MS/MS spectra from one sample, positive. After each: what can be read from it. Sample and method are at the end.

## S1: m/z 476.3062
89.059[734] <C4H9O2+>,
133.085[555] <C6H13O3+>,
177.111[327] <C8H17O4+>,
185.051[102],
233.240[94],
271.112[94],
287.927[94],
352.119[120],
353.042[97],
371.238[111],
373.029[100],
383.951[97],
444.846[100],
459.280[999]
Assignment: Best ion formula, uncertain: C20H46NO11+. Retention time: 0.8 min.

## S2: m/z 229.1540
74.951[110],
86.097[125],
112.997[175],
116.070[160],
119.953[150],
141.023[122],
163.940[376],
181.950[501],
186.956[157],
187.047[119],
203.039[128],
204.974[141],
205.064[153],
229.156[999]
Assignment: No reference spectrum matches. Formula: undetermined. By mass alone: 116.070 C5H10NO2+. Retention time: 0.9 min.

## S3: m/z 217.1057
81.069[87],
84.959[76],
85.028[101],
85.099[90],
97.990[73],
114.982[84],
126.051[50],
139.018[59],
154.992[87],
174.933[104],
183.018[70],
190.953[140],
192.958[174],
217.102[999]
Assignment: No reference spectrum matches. Formula: undetermined. By mass alone: 85.028 C4H5O2+, 81.069 C6H9+. Retention time: 0.9 min.

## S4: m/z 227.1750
97.029[68],
97.062[73],
114.091[999] <C6H12NO+>,
117.981[86],
143.959[64],
145.930[82],
163.941[146],
174.984[75],
184.964[91],
185.207[73],
186.958[80],
208.960[91],
209.152[57],
212.008[80]
Assignment: Best ion formula, uncertain: C12H23N2O2+. Retention time: 1.0 min.

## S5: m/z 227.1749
114.090[999] <C6H12NO+>,
126.953[61],
131.973[115],
139.005[82],
163.944[89],
168.979[87],
174.987[105],
175.026[66],
181.954[158],
191.182[94],
198.022[82],
209.050[112],
210.985[71],
211.010[71]
Assignment: Best ion formula, uncertain: C12H23N2O2+. Retention time: 1.0 min.

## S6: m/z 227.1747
114.091[999] <C6H12NO+>,
117.976[43],
118.936[75],
123.944[57],
125.956[77],
145.929[67],
179.980[51],
180.096[65],
181.945[170],
181.976[101],
185.992[65],
186.931[57],
209.069[79],
213.034[85]
Assignment: Best ion formula, uncertain: C12H23N2O2+. This scan alone may not settle the call. Retention time: 1.1 min.

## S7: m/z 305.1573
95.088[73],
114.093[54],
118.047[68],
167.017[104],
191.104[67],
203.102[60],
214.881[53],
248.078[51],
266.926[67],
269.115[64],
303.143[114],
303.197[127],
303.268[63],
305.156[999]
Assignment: Best ion formula, uncertain: C12H26NaO7+. This ion alone may not settle the call. Retention time: 1.1 min.

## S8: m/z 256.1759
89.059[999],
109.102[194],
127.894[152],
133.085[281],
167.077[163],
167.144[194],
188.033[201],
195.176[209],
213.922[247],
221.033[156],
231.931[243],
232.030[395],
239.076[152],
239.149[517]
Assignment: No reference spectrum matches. Formula: undetermined. Neutral losses: NH3 to 239.149. Retention time: 1.2 min.

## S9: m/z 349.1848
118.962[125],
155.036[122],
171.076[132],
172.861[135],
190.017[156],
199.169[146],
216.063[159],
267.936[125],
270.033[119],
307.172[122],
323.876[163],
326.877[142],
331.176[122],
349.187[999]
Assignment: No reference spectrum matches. Formula: undetermined. Neutral losses: C2H2O to 307.172. By mass alone: 171.076 C7H11N2O3+. Retention time: 1.2 min.

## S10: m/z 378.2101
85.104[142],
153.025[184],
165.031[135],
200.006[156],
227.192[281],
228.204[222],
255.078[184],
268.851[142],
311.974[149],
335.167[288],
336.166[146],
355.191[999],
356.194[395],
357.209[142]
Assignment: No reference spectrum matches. Formula: undetermined. Retention time: 1.2 min.

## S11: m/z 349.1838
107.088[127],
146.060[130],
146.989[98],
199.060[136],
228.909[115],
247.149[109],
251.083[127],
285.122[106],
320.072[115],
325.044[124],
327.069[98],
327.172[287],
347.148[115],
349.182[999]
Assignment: Best ion formula, uncertain: C14H30NaO8+. This ion alone may not settle the call. Some main peaks are unassigned, so the spectrum may be mixed. Retention time: 1.3 min.

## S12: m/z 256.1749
83.085[82] <C6H11+>,
84.962[107],
89.060[255] <C4H9O2+>,
133.084[316],
179.013[79],
181.089[107],
188.997[76],
196.089[74],
203.936[76],
209.980[94],
211.064[97],
216.011[84],
231.930[122],
239.148[999] <C10H23O6+ loss of NH3>
Assignment: Best ion formula, uncertain: C10H26NO6+. This ion alone may not settle the call. Retention time: 1.3 min.

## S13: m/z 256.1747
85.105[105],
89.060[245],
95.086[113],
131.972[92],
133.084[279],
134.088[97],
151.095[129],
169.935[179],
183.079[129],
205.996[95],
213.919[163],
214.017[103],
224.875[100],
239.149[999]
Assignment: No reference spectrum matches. Formula: undetermined. Retention time: 1.3 min.

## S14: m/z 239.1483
85.100[94] <C6H13+>,
89.059[999] <C4H9O2+>,
95.085[79] <C7H11+>,
125.094[77],
133.085[530] <C6H13O3+>,
134.091[91],
146.992[106],
177.102[79],
178.923[106],
195.118[149],
206.937[99],
214.922[135],
223.865[84],
239.148[294] <C10H23O6+ precursor>
Assignment: [M+H]+ of C10H22O6; a weak lead is pentaethylene glycol, OCCOCCOCCOCCOCCO or something close to it. Retention time: 1.4 min.
Structure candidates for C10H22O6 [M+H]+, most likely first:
- pentaethylene glycol, OCCOCCOCCOCCOCCO, p=0.44
- something else, p=0.56

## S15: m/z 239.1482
89.058[999] <C4H9O2+>,
91.078[58],
95.087[52],
133.087[374],
134.943[50],
151.097[84],
155.972[50],
177.111[120] <C8H17O4+ loss of C2H6O2>,
184.008[53],
186.936[50],
195.129[53],
200.933[61],
215.982[55],
234.071[80]
Assignment: [M+H]+ of C10H22O6; a weak lead is pentaethylene glycol, OCCOCCOCCOCCOCCO or something close to it. Retention time: 1.4 min.
Structure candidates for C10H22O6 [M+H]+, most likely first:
- pentaethylene glycol, OCCOCCOCCOCCOCCO, p=0.45
- something else, p=0.55

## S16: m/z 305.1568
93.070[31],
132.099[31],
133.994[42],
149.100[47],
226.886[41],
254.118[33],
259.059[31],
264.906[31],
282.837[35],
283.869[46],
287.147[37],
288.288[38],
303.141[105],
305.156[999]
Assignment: Best ion formula, uncertain: C12H26NaO7+. This ion alone may not settle the call. Retention time: 1.7 min.

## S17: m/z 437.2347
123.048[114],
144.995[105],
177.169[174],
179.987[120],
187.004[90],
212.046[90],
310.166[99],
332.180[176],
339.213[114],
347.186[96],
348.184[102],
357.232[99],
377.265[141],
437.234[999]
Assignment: Ion formula C18H38NaO10+; adduct and structure open. This ion alone may not settle the call. Retention time: 1.7 min.

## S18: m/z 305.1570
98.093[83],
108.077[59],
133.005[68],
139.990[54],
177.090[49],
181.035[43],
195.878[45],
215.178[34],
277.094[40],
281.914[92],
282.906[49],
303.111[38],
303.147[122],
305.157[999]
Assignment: Best ion formula, uncertain: C12H26NaO7+. This ion alone may not settle the call. Retention time: 1.7 min.

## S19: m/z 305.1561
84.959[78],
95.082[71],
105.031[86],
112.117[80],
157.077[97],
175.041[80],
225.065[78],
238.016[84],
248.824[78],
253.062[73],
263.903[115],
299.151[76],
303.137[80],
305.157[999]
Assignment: Best ion formula, uncertain: C12H26NaO7+. This ion alone may not settle the call. Retention time: 1.8 min.

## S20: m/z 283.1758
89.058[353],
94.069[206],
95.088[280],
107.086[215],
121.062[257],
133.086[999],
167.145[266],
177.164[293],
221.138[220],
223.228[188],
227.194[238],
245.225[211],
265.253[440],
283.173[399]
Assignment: Best ion formula, uncertain: C12H27O7+. This scan alone may not settle the call. Some main peaks are unassigned, so the spectrum may be mixed. Retention time: 1.9 min.

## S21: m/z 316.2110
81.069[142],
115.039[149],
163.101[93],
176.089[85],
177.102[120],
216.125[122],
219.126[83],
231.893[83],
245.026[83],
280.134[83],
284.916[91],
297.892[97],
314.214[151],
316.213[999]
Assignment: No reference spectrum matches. Formula: undetermined. By mass alone: 81.069 C6H9+. Retention time: 2.1 min.

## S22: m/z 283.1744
89.059[999] <C4H9O2+>,
95.086[161] <C7H11+>,
97.100[102] <C7H13+>,
99.077[139],
107.071[248],
116.070[92],
118.091[99],
123.083[104],
133.085[550] <C6H13O3+>,
136.108[97],
139.114[235],
147.114[92],
163.146[136],
195.116[112]
Assignment: [M+H]+ of C12H26O7; best candidate, uncertain: Hexaethylene glycol, OCCOCCOCCOCCOCCOCCO. Retention time: 2.1 min.
Structure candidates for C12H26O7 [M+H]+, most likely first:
- Hexaethylene glycol, OCCOCCOCCOCCOCCOCCO, p=0.56
- something else, p=0.44

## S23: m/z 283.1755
83.088[211],
86.057[99],
89.059[999] <C4H9O2+>,
95.083[133],
97.102[158],
111.118[158],
133.085[965] <C6H13O3+>,
141.057[136],
149.116[102] <C7H17O3+>,
149.138[150],
207.982[119],
247.238[129],
265.264[107],
283.173[332] <C12H27O7+ precursor>
Assignment: [M+H]+ of C12H26O7; best candidate, uncertain: Hexaethylene glycol, OCCOCCOCCOCCOCCOCCO. Likely class: Organooxygen compounds. Retention time: 2.1 min.
Structure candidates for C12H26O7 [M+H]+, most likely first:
- Hexaethylene glycol, OCCOCCOCCOCCOCCOCCO, p=0.56
- something else, p=0.44

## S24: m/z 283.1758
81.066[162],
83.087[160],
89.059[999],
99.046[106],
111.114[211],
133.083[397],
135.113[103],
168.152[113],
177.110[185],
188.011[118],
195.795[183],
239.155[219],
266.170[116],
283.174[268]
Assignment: Ion formula C12H27O7+; adduct and structure open. This scan alone may not settle the call. Retention time: 2.1 min.

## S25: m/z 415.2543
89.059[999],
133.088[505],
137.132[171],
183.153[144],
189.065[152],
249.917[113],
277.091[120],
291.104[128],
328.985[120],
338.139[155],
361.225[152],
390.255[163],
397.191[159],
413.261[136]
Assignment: Likely Nonaethylene glycol, OCCOCCOCCOCCOCCOCCOCCOCCOCCO (C18H38O10, [M+H]+). Some main peaks are unassigned, so the spectrum may be mixed. Retention time: 2.1 min.

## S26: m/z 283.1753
89.059[999] <C4H9O2+>,
99.113[88],
117.090[77] <C6H13O2+>,
133.065[113] <C9H9O+>,
133.087[210],
137.132[146] <C10H17+>,
151.094[102],
153.131[82],
177.113[117],
186.937[91],
203.919[104],
223.101[73],
247.249[155],
283.175[236] <C12H27O7+ precursor>
Assignment: [M+H]+ of C12H26O7; best candidate, uncertain: Hexaethylene glycol, OCCOCCOCCOCCOCCOCCO. Likely class: Organooxygen compounds. Retention time: 2.1 min.
Structure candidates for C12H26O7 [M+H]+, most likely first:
- Hexaethylene glycol, OCCOCCOCCOCCOCCOCCO, p=0.56
- COC(COCCOCCOCCOCCO)OC, p=0.03
- something else, p=0.41

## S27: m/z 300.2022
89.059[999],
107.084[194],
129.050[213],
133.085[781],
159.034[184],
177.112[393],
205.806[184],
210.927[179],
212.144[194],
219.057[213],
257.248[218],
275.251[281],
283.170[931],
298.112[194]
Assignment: Best ion formula, uncertain: C12H30NO7+. This scan alone may not settle the call. Some main peaks are unassigned, so the spectrum may be mixed. Retention time: 2.1 min.

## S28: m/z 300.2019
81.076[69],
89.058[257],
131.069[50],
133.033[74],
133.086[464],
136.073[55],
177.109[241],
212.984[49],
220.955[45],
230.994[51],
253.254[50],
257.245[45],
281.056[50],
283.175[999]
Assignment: Best ion formula, uncertain: C12H30NO7+. This scan alone may not settle the call. Retention time: 2.2 min.

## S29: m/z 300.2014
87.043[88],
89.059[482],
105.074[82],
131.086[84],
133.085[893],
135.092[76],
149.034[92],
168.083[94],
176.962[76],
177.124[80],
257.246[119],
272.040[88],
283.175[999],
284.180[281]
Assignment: Best ion formula, uncertain: C12H30NO7+. Retention time: 2.2 min.

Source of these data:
Sample origin: Homo sapiens
Instrument: maXis
Extract: 90% ethanol
Material: feces (swab extract)
Method: RP C18 LC-MS/MS positive, maXis qTOF
Study: AMG 500 antibiotics 09222016
Keywords: Fecal, American Gut, antibiotic
